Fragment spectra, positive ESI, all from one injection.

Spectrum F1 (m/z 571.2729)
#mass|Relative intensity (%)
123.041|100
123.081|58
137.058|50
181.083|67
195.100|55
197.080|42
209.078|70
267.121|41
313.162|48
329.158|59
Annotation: No annotation. tR 10.3 min.

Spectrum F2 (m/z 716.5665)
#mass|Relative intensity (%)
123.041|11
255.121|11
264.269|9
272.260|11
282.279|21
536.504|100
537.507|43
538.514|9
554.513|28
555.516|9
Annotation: The ion is C40H78NO9+. tR 10.0 min.

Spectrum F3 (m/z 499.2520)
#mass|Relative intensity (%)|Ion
109.100|41|C8H13+
123.041|100|
123.080|81|
137.056|48|
181.084|81|C8H14NaO3+
195.099|59|C9H16NaO3+
197.079|38|
235.130|46|C12H20NaO3+
237.109|55|C11H18NaO4+
255.120|62|C11H20NaO5+
Annotation: Tentative composition C23H40NaO10+. tR 10.1 min.

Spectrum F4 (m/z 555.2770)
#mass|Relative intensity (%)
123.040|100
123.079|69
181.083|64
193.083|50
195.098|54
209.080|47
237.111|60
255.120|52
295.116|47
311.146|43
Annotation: No annotation. tR 10.2 min.

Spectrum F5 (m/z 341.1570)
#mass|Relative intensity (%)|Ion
95.086|30|C7H11+
97.064|44|C6H9O+
109.100|43|C8H13+
121.099|40|
123.042|30|
123.080|100|
137.093|33|C7H14NaO+
139.075|34|C8H11O2+
183.063|33|C7H12NaO4+
209.079|57|
Annotation: Tentative composition C15H26NaO7+. Another ion of the same compound would help confirm this. tR 10.6 min.

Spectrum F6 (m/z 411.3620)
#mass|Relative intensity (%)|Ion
95.085|12|C7H11+
97.064|52|C6H9O+
109.064|100|C7H9O+
109.100|11|C8H13+
123.080|30|
124.086|13|
151.075|47|
177.090|11|
313.251|13|C22H33O+ loss of C7H14
411.362|35|C29H47O+ (precursor)
Annotation: Tentative composition C29H47O+. Another ion of the same compound would help confirm this. tR 10.7 min.

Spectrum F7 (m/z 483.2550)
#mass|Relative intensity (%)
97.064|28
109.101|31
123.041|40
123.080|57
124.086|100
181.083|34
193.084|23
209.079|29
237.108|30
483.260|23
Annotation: Small ions: 124.086 C6H10N3+, 109.101 C8H13+. tR 10.7 min.

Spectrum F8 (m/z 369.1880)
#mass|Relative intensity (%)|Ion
121.101|38|
123.043|68|
123.080|100|
124.086|43|
137.096|33|C9H13O+
165.092|34|
181.084|43|C8H14NaO3+
209.078|39|
237.110|55|C11H18NaO4+
369.187|29|C17H30NaO7+ (precursor)
Annotation: Tentative composition C17H30NaO7+. Another ion of the same compound would help confirm this. tR 10.5 min.

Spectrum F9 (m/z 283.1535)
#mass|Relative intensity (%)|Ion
95.085|21|C7H11+
97.065|37|C6H9O+
109.064|32|C7H9O+
109.101|30|C8H13+
119.085|22|C9H11+
121.102|35|
123.080|100|
133.098|22|
137.096|47|C9H13O+
159.114|23|
Annotation: Likely artemisinin, CC1CCC2C(C)C(=O)OC3OC4(C)CCC1C32OO4 (C15H22O5, [M+H]+). tR 10.8 min.
Ranked candidates for C15H22O5 [M+H]+: artemisinin, CC1CCC2C(C)C(=O)OC3OC4(C)CCC1C32OO4 (0.71) | CC1CCC2CC(=O)OC3(C)OC4(C)CCC1C23OO4 (0.05) | CC1CCC23OOC(C)(O2)C2OC3(C1)C(C)C(=O)C2C (0.04) | CC1COC2OC3(C)CCC4C(C)C(=O)CC1C24OO3 (0.03) | none of these (0.17)

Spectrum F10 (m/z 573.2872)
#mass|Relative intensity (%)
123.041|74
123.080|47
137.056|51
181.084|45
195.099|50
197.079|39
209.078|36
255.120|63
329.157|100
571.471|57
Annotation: No confident match or formula. tR 10.2 min.

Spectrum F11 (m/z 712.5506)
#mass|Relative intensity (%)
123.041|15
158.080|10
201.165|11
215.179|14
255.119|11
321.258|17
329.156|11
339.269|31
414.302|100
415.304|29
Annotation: C44H74NO6+; most likely C44H73NO6 as [M+H]+. No structure assigned. tR 10.5 min.

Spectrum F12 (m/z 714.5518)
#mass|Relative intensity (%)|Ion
123.041|11|
250.253|11|
262.253|100|C18H32N+
263.256|20|
272.258|6|C16H34NO2+
280.264|15|
516.477|20|C34H62NO2+
517.480|7|
534.488|11|C34H64NO3+
696.543|6|
Annotation: A weak lead: HexCer 34:2;O3, C40H75NO9, [M+H]+. tR 9.8 min.

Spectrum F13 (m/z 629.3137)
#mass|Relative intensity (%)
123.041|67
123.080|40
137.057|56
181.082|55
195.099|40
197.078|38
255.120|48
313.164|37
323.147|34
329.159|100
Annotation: Unknown. tR 10.1 min.

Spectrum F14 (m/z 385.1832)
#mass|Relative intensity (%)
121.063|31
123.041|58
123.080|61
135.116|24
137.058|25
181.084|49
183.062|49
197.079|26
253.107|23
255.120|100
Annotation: Small ions: 135.116 C10H15+. tR 9.9 min.

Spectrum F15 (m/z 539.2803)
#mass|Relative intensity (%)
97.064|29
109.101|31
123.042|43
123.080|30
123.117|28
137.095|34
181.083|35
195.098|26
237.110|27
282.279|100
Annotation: Small ions: 123.117 C9H15+, 109.101 C8H13+, 97.064 C6H9O+. tR 10.2 min.

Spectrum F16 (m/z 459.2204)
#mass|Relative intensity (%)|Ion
95.085|43|C7H11+
123.042|100|
123.079|52|
137.057|40|
181.084|41|C8H14NaO3+
183.062|58|C7H12NaO4+
197.077|46|
255.121|90|
269.136|34|C12H22NaO5+
329.157|44|C14H26NaO7+
Annotation: Tentative composition C20H36NaO10+. Another ion of the same compound would help confirm this. tR 10.2 min.

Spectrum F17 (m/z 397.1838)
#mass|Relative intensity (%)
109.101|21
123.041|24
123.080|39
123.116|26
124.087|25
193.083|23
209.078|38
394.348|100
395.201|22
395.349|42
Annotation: Small ions: 109.101 C8H13+. tR 10.3 min.

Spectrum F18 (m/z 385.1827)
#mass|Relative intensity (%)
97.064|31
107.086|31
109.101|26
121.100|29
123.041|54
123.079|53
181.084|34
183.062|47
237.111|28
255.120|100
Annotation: Small ions: 109.101 C8H13+, 107.086 C8H11+, 97.064 C6H9O+. tR 10.4 min.

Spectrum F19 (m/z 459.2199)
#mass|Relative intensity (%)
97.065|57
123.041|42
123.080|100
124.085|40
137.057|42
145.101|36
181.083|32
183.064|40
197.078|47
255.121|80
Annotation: Small ions: 145.101 C11H13+. tR 10.6 min.

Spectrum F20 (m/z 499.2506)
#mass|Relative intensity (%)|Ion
123.041|88|
123.080|100|
124.086|75|
137.057|44|
137.096|46|C9H13O+
181.083|64|C8H14NaO3+
195.101|45|C11H15O3+
197.077|46|C8H14NaO4+
237.111|41|C13H17O4+
255.121|44|C13H19O5+
Annotation: Tentative composition C23H40NaO10+. tR 10.6 min.

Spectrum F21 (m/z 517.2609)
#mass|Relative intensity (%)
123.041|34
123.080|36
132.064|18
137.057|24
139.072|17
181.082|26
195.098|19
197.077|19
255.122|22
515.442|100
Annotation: Small ions: 132.064 C5H10NO3+. tR 9.8 min.

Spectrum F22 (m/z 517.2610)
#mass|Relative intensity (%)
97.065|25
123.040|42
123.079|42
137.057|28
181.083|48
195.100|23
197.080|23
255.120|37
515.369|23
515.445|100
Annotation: Small ions: 97.065 C6H9O+. tR 10.2 min.

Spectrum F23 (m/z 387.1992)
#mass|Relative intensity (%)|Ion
97.064|77|C6H9O+
109.064|100|C7H9O+
121.101|23|
123.040|34|
123.080|77|
137.097|35|
183.063|44|C7H12NaO4+
255.121|74|
385.347|47|
387.205|31|
Annotation: Tentative composition C17H32NaO8+. This scan alone may not settle the call. tR 10.6 min.

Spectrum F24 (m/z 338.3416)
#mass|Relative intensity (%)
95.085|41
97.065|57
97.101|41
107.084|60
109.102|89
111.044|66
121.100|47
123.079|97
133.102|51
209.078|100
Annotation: Tentative composition C22H44NO+. This spectrum alone may not be enough to confirm it. tR 10.2 min.

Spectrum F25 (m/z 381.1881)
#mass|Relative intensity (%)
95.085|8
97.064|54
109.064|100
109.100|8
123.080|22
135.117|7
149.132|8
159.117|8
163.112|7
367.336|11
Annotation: Small ions: 163.112 C11H15O+, 149.132 C11H17+, 135.117 C10H15+, 109.100 C8H13+, 109.064 C7H9O+, 97.064 C6H9O+, 95.085 C7H11+. Ranked ion formulas (unconfirmed): C24H29O2S+, score 0.39; C18H30NaO7+, score 0.15. tR 10.6 min.

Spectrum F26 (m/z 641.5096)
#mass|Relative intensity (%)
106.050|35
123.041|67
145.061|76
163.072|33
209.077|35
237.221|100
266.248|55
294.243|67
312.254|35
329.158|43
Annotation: C36H69N2O7+; most likely C36H68N2O7 as [M+H]+. No structure assigned. tR 10.5 min.

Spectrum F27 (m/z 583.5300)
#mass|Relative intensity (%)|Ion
109.100|33|
121.099|34|
123.080|35|
135.116|44|C10H15+
149.131|39|C11H17+
209.078|26|
247.242|43|
265.252|100|C18H33O+
283.263|31|C18H35O2+
558.014|49|
Annotation: Tentatively 12-(12-hydroxyoctadecanoyloxy)octadecanoic acid, CCCCCCC(O)CCCCCCCCCCC(=O)OC(CCCCCC)CCCCCCCCCCC(=O)O or a related isomer (C36H70O5, [M+H]+). tR 10.9 min.
Ranked candidates for C36H70O5 [M+H]+: 12-(12-hydroxyoctadecanoyloxy)octadecanoic acid, CCCCCCC(O)CCCCCCCCCCC(=O)OC(CCCCCC)CCCCCCCCCCC(=O)O (0.14) | 12-(7-hydroxyoctadecanoyloxy)octadecanoic acid, CCCCCCCCCCCC(O)CCCCCC(=O)OC(CCCCCC)CCCCCCCCCCC(=O)O (0.09) | 18-(18-hydroxyoctadecanoyloxy)octadecanoic acid, O=C(O)CCCCCCCCCCCCCCCCCOC(=O)CCCCCCCCCCCCCCCCCO (0.06) | 4-(12-hydroxyoctadecanoyloxy)octadecanoic acid, CCCCCCCCCCCCCCC(CCC(=O)O)OC(=O)CCCCCCCCCCC(O)CCCCCC (0.04) | 12-hydroxyoctadecanoyl 12-hydroxyoctadecanoate, CCCCCCC(O)CCCCCCCCCCC(=O)OC(=O)CCCCCCCCCCC(O)CCCCCC (0.04) | none of these (0.63)

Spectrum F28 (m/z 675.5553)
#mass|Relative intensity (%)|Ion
123.041|9|
181.084|7|
215.178|7|C16H23+
255.119|7|
283.262|7|C18H35O2+
329.159|12|
339.268|7|C24H35O+
357.279|100|C24H37O2+
358.283|29|
537.488|13|C34H65O4+
Annotation: C42H75O6+; most likely C42H74O6 as [M+H]+. No structure assigned. Likely class: Steroids and steroid derivatives. This scan alone may not settle the call. tR 10.1 min.
Ranked candidates for C42H74O6 [M+H]+: CCCCCCC(O)CCCCCCCCCCC(=O)OC1CCC2(C)C(CCC3C2CC(O)C2(C)C(C(C)CCC(=O)O)CCC32)C1 (in silico) (0.07) | CCCCCCC(O)CCCCCCCCCCC(=O)OC1CCC2(C)C(C1)CC(O)C1C2CCC2(C)C(C(C)CCC(=O)O)CCC12 (in silico) (0.05) | none of these (0.88)

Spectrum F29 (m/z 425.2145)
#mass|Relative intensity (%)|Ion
123.041|11|
123.080|15|
124.087|16|
137.096|12|C9H13O+
149.096|10|C10H13O+
163.111|10|C11H15O+
165.091|100|C10H13O2+
177.091|14|C11H13O2+
191.106|12|C12H15O2+
205.122|13|C13H17O2+
Annotation: C20H34NaO8+; most likely C20H34O8 as [M+Na]+. No structure assigned. This scan alone may not settle the call. tR 10.6 min.

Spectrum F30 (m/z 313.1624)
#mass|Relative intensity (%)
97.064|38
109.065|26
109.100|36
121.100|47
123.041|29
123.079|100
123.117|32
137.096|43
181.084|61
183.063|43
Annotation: Small ions: 123.117 C9H15+. tR 10.6 min.

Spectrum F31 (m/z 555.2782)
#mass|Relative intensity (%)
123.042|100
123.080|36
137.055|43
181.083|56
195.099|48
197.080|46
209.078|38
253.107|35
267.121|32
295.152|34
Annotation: Not annotated. tR 9.7 min.

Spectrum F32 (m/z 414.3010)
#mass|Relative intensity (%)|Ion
97.064|28|C6H9O+
109.064|41|C7H9O+
109.100|25|C8H13+
119.085|32|C9H11+
121.102|39|
123.081|73|
137.095|33|
151.074|100|C9H11O2+
191.107|26|
209.079|27|
Annotation: Tentative composition C26H40NO3+. This scan alone may not settle the call. tR 10.8 min.

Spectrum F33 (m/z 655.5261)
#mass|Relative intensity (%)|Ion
123.041|50|
145.059|66|C5H9N2O3+
233.227|41|
251.238|64|
280.263|73|C18H34NO+
308.258|100|C19H34NO2+
326.269|40|C19H36NO3+
385.347|95|
386.349|41|
395.291|60|
Annotation: Tentative composition C37H71N2O7+. tR 10.7 min.
Ranked candidates for C37H70N2O7 [M+H]+: CC(C)CCCCCCCCCCCC(=O)OC(CCCCCCCCCCCC(C)C)CC(=O)NCC(=O)NC(CO)C(=O)O (0.40) | none of these (0.60)

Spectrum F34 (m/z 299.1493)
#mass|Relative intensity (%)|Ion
97.066|29|
109.064|29|C7H9O+
109.101|36|C8H13+
111.042|27|
113.059|34|C6H9O2+
121.100|28|
123.079|100|
123.116|30|C9H15+
137.095|52|C9H13O+
139.074|29|C8H11O2+
Annotation: Tentative composition C15H23O6+. tR 10.8 min.

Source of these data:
Study organism: Homo sapiens
Instrument: maXis
Study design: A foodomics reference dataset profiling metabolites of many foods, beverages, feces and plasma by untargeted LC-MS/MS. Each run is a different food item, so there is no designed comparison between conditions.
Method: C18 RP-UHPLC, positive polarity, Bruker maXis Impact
Extract: ethanol
Study: CIAO C18-LC-MS/MS Positive Polarity
